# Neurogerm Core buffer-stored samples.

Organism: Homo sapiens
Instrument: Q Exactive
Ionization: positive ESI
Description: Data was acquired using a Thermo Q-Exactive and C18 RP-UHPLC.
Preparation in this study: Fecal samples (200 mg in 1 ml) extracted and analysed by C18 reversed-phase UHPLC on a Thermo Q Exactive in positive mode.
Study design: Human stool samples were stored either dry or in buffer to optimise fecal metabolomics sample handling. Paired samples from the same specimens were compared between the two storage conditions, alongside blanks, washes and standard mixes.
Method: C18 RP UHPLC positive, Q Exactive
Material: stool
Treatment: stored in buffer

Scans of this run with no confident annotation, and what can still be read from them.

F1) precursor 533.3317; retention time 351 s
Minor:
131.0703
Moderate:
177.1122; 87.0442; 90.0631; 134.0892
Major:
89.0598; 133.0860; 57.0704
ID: Tentative composition C27H49O10+. This spectrum alone may not be enough to confirm it.
Assigned peaks: 57.0704: C4H9+; 87.0442: C4H7O2+; 89.0598: C4H9O2+; 131.0703: C6H11O3+; 133.0860: C6H13O3+; 177.1122: C8H17O4+

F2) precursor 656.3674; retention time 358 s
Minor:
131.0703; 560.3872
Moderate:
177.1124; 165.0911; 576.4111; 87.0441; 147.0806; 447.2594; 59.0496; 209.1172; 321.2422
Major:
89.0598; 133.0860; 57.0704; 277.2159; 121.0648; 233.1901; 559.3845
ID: Likely formula C30H54O12S ([M+NH4]+, ion C30H58NO12S+).
Chance of each structure for C30H54O12S [M+NH4]+: CC(C)(C)CC(C)(C)c1ccc(OCCOCCOCCOCCOCCOCCOCCOCCOS(=O)(=O)O)cc1 (in silico), p=16%; none of these, p=84%
Assigned peaks: 57.0704: C4H9+; 59.0496: C3H7O+; 87.0441: C4H7O2+; 89.0598: C4H9O2+; 121.0648: C8H9O+; 131.0703: C6H11O3+; 133.0860: C6H13O3+; 147.0806: C10H11O+; 165.0911: C10H13O2+; 177.1124: C8H17O4+; 209.1172: C12H17O3+; 233.1901: C16H25O+; 277.2159: C18H29O2+; 321.2422: C20H33O3+; 447.2594: C22H39O9+; 559.3845: C30H55O9+ loss of H3NO3S; 576.4111: C30H58NO9+ loss of SO3

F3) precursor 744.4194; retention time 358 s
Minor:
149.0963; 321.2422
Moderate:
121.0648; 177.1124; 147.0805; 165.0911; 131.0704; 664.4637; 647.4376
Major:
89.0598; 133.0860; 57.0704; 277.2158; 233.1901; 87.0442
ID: Tentative composition C34H66NO14S+.
Chance of each structure for C34H62O14S [M+NH4]+: CC(C)(C)CC(C)(C)c1ccc(OCCOCCOCCOCCOCCOCCOCCOCCOCCOCCOS(=O)(=O)O)cc1 (in silico), p=17%; none of these, p=83%
Assigned peaks: 57.0704: C4H9+; 87.0442: C4H7O2+; 89.0598: C4H9O2+; 121.0648: C8H9O+; 131.0704: C6H11O3+; 133.0860: C6H13O3+; 147.0805: C10H11O+; 149.0963: C10H13O+; 165.0911: C10H13O2+; 177.1124: C8H17O4+; 233.1901: C16H25O+; 277.2158: C18H29O2+; 321.2422: C20H33O3+; 647.4376: C34H63O11+ loss of H3NO3S; 664.4637: C34H66NO11+ loss of SO3
